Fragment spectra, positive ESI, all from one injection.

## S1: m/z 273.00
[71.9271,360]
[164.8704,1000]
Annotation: Reads as inorganic or metal-containing ion. A better scan would help confirm this. Retention 174 s.

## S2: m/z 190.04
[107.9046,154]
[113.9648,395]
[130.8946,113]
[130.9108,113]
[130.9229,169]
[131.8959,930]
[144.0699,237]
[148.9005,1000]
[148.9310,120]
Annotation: Reads as inorganic or metal-containing ion. A better scan would help confirm this. Retention 174 s.

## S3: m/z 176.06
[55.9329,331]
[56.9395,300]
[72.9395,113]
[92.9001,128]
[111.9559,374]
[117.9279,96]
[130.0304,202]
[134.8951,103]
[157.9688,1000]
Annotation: Reads as inorganic or metal-containing ion. A better scan would help confirm this. Retention 174 s.

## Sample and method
MS platform: ABI Sciex 5600 TripleTOF
Preparation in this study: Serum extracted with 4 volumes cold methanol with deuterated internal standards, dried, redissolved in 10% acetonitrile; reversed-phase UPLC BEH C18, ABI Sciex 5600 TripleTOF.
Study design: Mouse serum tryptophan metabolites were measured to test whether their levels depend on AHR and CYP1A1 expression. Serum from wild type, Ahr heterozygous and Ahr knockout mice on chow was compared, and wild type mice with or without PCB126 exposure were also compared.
Run type: standard
Sample: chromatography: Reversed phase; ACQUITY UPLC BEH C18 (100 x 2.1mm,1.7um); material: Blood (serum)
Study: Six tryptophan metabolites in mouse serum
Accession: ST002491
